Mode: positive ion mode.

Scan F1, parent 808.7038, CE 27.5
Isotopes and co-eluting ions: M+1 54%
57.0708 = 0.41 [C4H9+]
67.0551 = 0.31 [C5H7+]
69.0706 = 0.24 [C5H9+]
71.0863 = 0.75 [C5H11+]
81.0706 = 0.57 [C6H9+]
83.0862 = 0.34 [C6H11+]
85.1018 = 0.21 [C6H13+]
95.0862 = 0.73 [C7H11+]
97.1018 = 0.32 [C7H13+]
99.0810 = 0.55 [C6H11O+]
109.1017 = 0.54 [C8H13+]
111.1173 = 0.16 [C8H15+]
117.0914 = 0.17 [C6H13O2+]
121.1016 = 0.18
123.1173 = 0.25
135.1171 = 0.22
137.1328 = 0.19
147.1171 = 0.48 [C11H15+]
165.1278 = 0.30 [C11H17O+]
261.2219 = 0.19 [C18H29O+]
279.2325 = 0.52 [C18H31O2+]
495.4417 = 1.00 [C31H59O4+]
509.4210 = 0.17 [C31H57O5+]
521.4574 = 0.18 [C33H61O4+]
535.4367 = 0.58 [C33H59O5+]
549.4895 = 0.19 [C35H65O4+]
563.4682 = 0.47 [C35H63O5+]
591.4990 = 0.54
Annotation: Best ion formula, uncertain: C49H94NO7+. Retention 15.0 min.

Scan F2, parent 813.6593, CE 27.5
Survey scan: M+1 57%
57.0708 = 0.01 [C4H9+]
66.0608 = 0.01
66.0627 = 0.04
69.0707 = 0.01
71.0863 = 0.02 [C5H11+]
81.0706 = 0.01 [C6H9+]
83.0863 = 0.01 [C6H11+]
85.1019 = 0.01 [C6H13+]
89.0605 = 0.01
95.0862 = 0.03 [C7H11+]
96.9637 = 0.02
97.1017 = 0.01
99.0810 = 0.01 [C6H11O+]
109.1018 = 0.02 [C8H13+]
123.1174 = 0.01
265.1782 = 0.05 [C14H26NaO3+]
293.2093 = 0.04 [C16H30NaO3+]
319.2248 = 0.30 [C18H32NaO3+]
321.2411 = 0.02 [C18H34NaO3+]
495.4421 = 0.04
531.4027 = 0.03
557.4186 = 0.13 [C33H58NaO5+]
559.4351 = 0.02 [C33H60NaO5+]
563.4684 = 0.01
585.4500 = 0.12 [C35H62NaO5+]
613.4814 = 0.11 [C37H66NaO5+]
641.5112 = 0.01
813.6591 = 1.00 [C49H90NaO7+ (precursor)]
Annotation: Best ion formula, uncertain: C49H90NaO7+. Retention 15.0 min.

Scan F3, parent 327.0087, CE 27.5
57.0708 = 0.16 [C4H9+]
67.0550 = 0.02
69.0706 = 0.03
81.0706 = 0.03
83.0861 = 0.03
89.0603 = 0.03
95.0861 = 0.04
98.9848 = 1.00
109.1017 = 0.05 [C8H13+]
116.9952 = 0.03
127.1122 = 0.07 [C8H15O+]
133.0862 = 0.02
145.1227 = 0.03
153.0702 = 0.09
159.0420 = 0.33
171.0809 = 0.02
174.9925 = 0.13
229.1016 = 0.03
233.0367 = 0.14
235.0497 = 0.03
251.0472 = 0.06
Annotation: Best ion formula, uncertain: C9H19Cl3O4P+. Likely class: Organic phosphoric acids and derivatives. Estimated probability 0.88. The spectrum may be mixed. Retention 15.0 min.
Ranked candidates for C9H18Cl3O4P [M+H]+: Tris(1-chloro-2-propyl)phosphate, CC(CCl)OP(=O)(OC(C)CCl)OC(C)CCl 0.30; Tris(2-chloropropyl) phosphate, CC(Cl)COP(=O)(OCC(C)Cl)OCC(C)Cl 0.04; not listed 0.66

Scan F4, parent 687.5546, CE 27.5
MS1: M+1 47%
57.0708 = 0.07 [C4H9+]
67.0551 = 0.03 [C5H7+]
69.0707 = 0.04 [C5H9+]
71.0863 = 0.10 [C5H11+]
81.0706 = 0.06 [C6H9+]
83.0862 = 0.06 [C6H11+]
85.1018 = 0.04 [C6H13+]
95.0861 = 0.09 [C7H11+]
97.1018 = 0.05 [C7H13+]
99.0810 = 0.09 [C6H11O+]
109.1017 = 0.05 [C8H13+]
117.0915 = 0.03 [C6H13O2+]
121.1016 = 0.03
265.2530 = 0.03 [C18H33O+]
383.3162 = 0.15
405.2982 = 0.09 [C23H42NaO4+]
409.3319 = 0.06
411.3482 = 0.03 [C25H47O4+]
431.3140 = 0.06 [C25H44NaO4+]
437.3634 = 0.17
459.3454 = 0.12 [C27H48NaO4+]
465.3950 = 0.03
493.4263 = 0.03
521.4576 = 0.04
543.4395 = 0.03 [C33H60NaO4+]
549.4888 = 0.16
571.4708 = 0.10 [C35H64NaO4+]
687.5546 = 1.00 [C41H76NaO6+ (precursor)]
Annotation: Ion C41H76NaO6+, likely [M+Na]+ of C41H76O6; structure open. Likely class: Glycerolipids. Estimated probability 0.76. Retention 15.0 min.

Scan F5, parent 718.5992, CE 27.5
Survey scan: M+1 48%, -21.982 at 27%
55.0491 = 0.03
57.0708 = 0.16 [C4H9+]
67.0550 = 0.04
69.0707 = 0.04 [C5H9+]
71.0863 = 0.15 [C5H11+]
81.0706 = 0.09 [C6H9+]
83.0862 = 0.06 [C6H11+]
85.1018 = 0.11 [C6H13+]
95.0861 = 0.18 [C7H11+]
96.9629 = 0.04
97.1018 = 0.05 [C7H13+]
109.1017 = 0.12 [C8H13+]
111.1172 = 0.03
119.0859 = 0.02
123.1172 = 0.06
137.1327 = 0.03
161.1328 = 1.00 [C12H17+]
183.1749 = 0.03
211.2060 = 0.07 [C14H27O+]
229.2164 = 0.03
445.3320 = 0.11 [C28H45O4+]
473.3637 = 0.29 [C30H49O4+]
495.4418 = 0.73 [C31H59O4+]
501.3951 = 0.08 [C32H53O4+]
Annotation: Best ion formula, uncertain: C44H80NO6+. Retention 15.1 min.

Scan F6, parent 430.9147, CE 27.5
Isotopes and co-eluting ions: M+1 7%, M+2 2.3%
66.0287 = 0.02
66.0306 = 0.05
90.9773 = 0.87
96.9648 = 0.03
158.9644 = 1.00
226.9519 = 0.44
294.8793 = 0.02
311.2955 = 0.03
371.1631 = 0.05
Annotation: Likely salt cluster ion: C6H6O12Na7+. Estimated probability 0.84. Retention 15.1 min.

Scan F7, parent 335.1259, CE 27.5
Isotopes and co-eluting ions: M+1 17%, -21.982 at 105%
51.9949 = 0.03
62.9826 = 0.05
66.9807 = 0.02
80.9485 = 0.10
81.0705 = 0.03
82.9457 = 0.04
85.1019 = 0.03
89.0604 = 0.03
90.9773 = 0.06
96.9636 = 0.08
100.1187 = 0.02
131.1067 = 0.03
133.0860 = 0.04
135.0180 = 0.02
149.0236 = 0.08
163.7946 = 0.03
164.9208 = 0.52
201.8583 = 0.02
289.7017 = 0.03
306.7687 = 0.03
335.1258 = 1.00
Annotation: Composition C19H20NaO4+; not identified further. Another ion of the same compound would help confirm this. Retention 15.1 min.

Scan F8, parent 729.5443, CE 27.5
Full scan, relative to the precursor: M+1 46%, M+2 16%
57.0707 = 0.17 [C4H9+]
69.0707 = 0.13 [C5H9+]
70.0349 = 0.09
71.0863 = 0.12 [C5H11+]
80.9486 = 0.16
83.0862 = 0.25 [C6H11+]
84.0895 = 0.11
89.0603 = 0.85
96.9638 = 0.72
97.1021 = 0.15 [C7H13+]
107.0860 = 0.24 [C8H11+]
108.0897 = 0.11
109.1015 = 0.22 [C8H13+]
121.1016 = 0.21
133.0862 = 0.92
134.0895 = 0.19
135.1172 = 1.00
136.1205 = 0.37
149.1174 = 0.13
177.1125 = 0.21
191.1801 = 0.27 [C14H23+]
192.1833 = 0.10
228.7525 = 0.11
229.0329 = 0.10
283.1764 = 0.11
447.3600 = 0.28
466.1303 = 0.10
661.5402 = 0.19
Annotation: Best ion formula, uncertain: C43H78KO6+. Retention 15.1 min.

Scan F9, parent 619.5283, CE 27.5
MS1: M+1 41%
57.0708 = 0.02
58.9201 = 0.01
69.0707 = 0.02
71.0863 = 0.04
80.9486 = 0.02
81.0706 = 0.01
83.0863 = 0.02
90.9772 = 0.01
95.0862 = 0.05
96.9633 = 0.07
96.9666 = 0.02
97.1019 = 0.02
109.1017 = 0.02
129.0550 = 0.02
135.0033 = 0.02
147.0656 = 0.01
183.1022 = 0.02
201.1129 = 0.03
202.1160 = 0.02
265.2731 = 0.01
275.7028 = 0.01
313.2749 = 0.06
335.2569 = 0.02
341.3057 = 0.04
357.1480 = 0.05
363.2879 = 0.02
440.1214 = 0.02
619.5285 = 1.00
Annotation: By mass alone: 129.0550 C6H9O3+, 109.1017 C8H13+, 97.1019 C7H13+, 95.0862 C7H11+, 83.0863 C6H11+, 81.0706 C6H9+, 71.0863 C5H11+, 69.0707 C5H9+, 57.0708 C4H9+. No formula scored well. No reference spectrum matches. Retention 15.1 min.

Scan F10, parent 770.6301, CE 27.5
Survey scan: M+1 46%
57.0708 = 0.08 [C4H9+]
67.0551 = 0.08 [C5H7+]
69.0707 = 0.06 [C5H9+]
71.0863 = 0.08 [C5H11+]
81.0706 = 0.15 [C6H9+]
83.0862 = 0.07 [C6H11+]
85.1018 = 0.05 [C6H13+]
95.0861 = 0.18 [C7H11+]
97.1017 = 0.05 [C7H13+]
105.0704 = 0.02
107.0860 = 0.02
109.1017 = 0.12 [C8H13+]
111.1173 = 0.03
119.0860 = 0.03
121.1017 = 0.05
123.1172 = 0.07
135.1172 = 0.04
137.1328 = 0.04
149.1327 = 0.02
161.1328 = 1.00 [C12H17+]
175.1487 = 0.02
211.2061 = 0.05 [C14H27O+]
226.9519 = 0.08
263.2373 = 0.05 [C18H31O+]
285.2432 = 0.02
473.3638 = 0.17 [C30H49O4+]
525.3953 = 0.17 [C34H53O4+]
547.4733 = 0.51 [C35H63O4+]
Annotation: Best ion formula, uncertain: C48H84NO6+. Retention 15.1 min.

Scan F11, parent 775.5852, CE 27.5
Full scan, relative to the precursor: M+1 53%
57.0707 = 0.06 [C4H9+]
67.0550 = 0.07 [C5H7+]
69.0706 = 0.04 [C5H9+]
71.0863 = 0.07 [C5H11+]
81.0706 = 0.12 [C6H9+]
85.1019 = 0.04 [C6H13+]
91.0579 = 0.05
95.0861 = 0.14 [C7H11+]
109.1018 = 0.11 [C8H13+]
123.1172 = 0.05
161.1327 = 0.60 [C12H17+]
167.0556 = 0.12 [C5H11O6+]
209.1030 = 0.05 [C8H17O6+]
225.0434 = 0.14
227.0402 = 0.04
229.1202 = 0.29 [C13H18NaO2+]
239.0952 = 0.21
240.0957 = 0.08
241.0917 = 0.07
299.0624 = 0.08
300.0628 = 0.05
473.3625 = 0.19 [C28H50NaO4+]
495.3460 = 0.21 [C30H48NaO4+]
525.3948 = 0.20
547.3774 = 0.36 [C34H52NaO4+]
547.4730 = 0.29
569.4548 = 0.54 [C35H62NaO4+]
775.5852 = 1.00 [C48H80NaO6+ (precursor)]
Annotation: Best ion formula, uncertain: C48H80NaO6+. Retention 15.1 min.

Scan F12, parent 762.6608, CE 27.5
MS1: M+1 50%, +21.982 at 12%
57.0708 = 0.61 [C4H9+]
67.0550 = 0.43 [C5H7+]
69.0707 = 0.31 [C5H9+]
71.0863 = 0.19 [C5H11+]
81.0706 = 1.00 [C6H9+]
83.0861 = 0.40 [C6H11+]
93.0704 = 0.23 [C7H9+]
94.0738 = 0.17
95.0861 = 0.66 [C7H11+]
96.0894 = 0.29
96.9624 = 0.57
96.9660 = 0.39
97.1018 = 0.21 [C7H13+]
105.0704 = 0.24 [C8H9+]
109.1017 = 0.62 [C8H13+]
121.1016 = 0.18
123.1172 = 0.21
127.1120 = 0.37 [C8H15O+]
135.1172 = 0.19
149.1326 = 0.19
164.9209 = 0.18
218.9200 = 0.21
226.9521 = 0.61
263.2367 = 0.19
463.3791 = 0.44 [C29H51O4+]
464.3824 = 0.76
465.3852 = 0.74 [C28H51NO4+•]
601.5120 = 0.41
Annotation: Best ion formula, uncertain: C47H88NO6+. Estimated probability 0.87. Retention 15.2 min.

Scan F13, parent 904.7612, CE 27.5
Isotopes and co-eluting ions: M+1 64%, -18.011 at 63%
67.0550 = 0.63 [C5H7+]
69.0707 = 0.62 [C5H9+]
71.0863 = 0.32 [C5H11+]
79.0549 = 0.19 [C6H7+]
81.0706 = 0.98 [C6H9+]
83.0862 = 0.77 [C6H11+]
85.1019 = 0.18 [C6H13+]
93.0705 = 0.36 [C7H9+]
95.0861 = 1.00 [C7H11+]
96.9636 = 0.22
97.1018 = 0.58 [C7H13+]
107.0860 = 0.26 [C8H11+]
109.1017 = 0.68 [C8H13+]
111.1174 = 0.27 [C8H15+]
121.1016 = 0.63
123.1172 = 0.32
135.1171 = 0.74
149.1328 = 0.34
163.1482 = 0.18 [C12H19+]
243.2111 = 0.16 [C18H27+]
261.2217 = 0.31 [C18H29O+]
265.2530 = 0.28 [C18H33O+]
277.2168 = 0.23 [C18H29O2+]
293.2115 = 0.26 [C18H29O3+]
339.2904 = 0.17 [C21H39O3+]
575.5046 = 0.41 [C37H67O4+]
603.5362 = 0.44 [C39H71O4+]
605.5497 = 0.81
Annotation: Best ion formula, uncertain: C55H102NO8+. The call may need more than this one scan. Estimated probability 0.54. Retention 15.2 min.

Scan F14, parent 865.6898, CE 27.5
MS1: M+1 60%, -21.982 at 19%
67.0550 = 0.03 [C5H7+]
69.0707 = 0.03 [C5H9+]
71.0864 = 0.04 [C5H11+]
81.0706 = 0.05 [C6H9+]
83.0863 = 0.03 [C6H11+]
85.1019 = 0.02 [C6H13+]
95.0861 = 0.06 [C7H11+]
97.1018 = 0.02 [C7H13+]
99.0811 = 0.02 [C6H11O+]
109.1017 = 0.04 [C8H13+]
121.1015 = 0.02
123.1171 = 0.02
137.1329 = 0.02
265.1780 = 0.05 [C14H26NaO3+]
293.2092 = 0.05 [C16H30NaO3+]
319.2248 = 0.32 [C18H32NaO3+]
547.4742 = 0.03
569.4564 = 0.02 [C35H62NaO4+]
576.5088 = 0.02
578.5233 = 0.02
583.4342 = 0.06 [C35H60NaO5+]
585.4498 = 0.17 [C35H62NaO5+]
587.4670 = 0.02 [C35H64NaO5+]
609.4505 = 0.02 [C37H62NaO5+]
611.4653 = 0.05
637.4812 = 0.18 [C39H66NaO5+]
639.4973 = 0.02 [C39H68NaO5+]
865.6903 = 1.00 [C53H94NaO7+ (precursor)]
Annotation: Best ion formula, uncertain: C53H94NaO7+. Retention 15.2 min.

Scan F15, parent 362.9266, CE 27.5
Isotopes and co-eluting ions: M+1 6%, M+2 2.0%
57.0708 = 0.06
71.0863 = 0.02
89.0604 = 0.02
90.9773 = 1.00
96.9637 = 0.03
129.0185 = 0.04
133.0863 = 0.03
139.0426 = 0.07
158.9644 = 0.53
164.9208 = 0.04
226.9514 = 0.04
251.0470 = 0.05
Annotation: Likely salt cluster ion: C5H5O10Na6+. Estimated probability 0.94. Retention 15.2 min.

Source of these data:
Organism or sample type: Homo sapiens
Mass spectrometer: Thermo Q Exactive Orbitrap
Sample metadata: extract: hexane phase (neutral lipids); material: adipose tissue; clinical group: healthy; sample source: Abdominal WAT; extraction phase: HEX; chromatography: Reversed phase; Thermo Accucore C18 (150 x 2.1mm,2.6um)
Data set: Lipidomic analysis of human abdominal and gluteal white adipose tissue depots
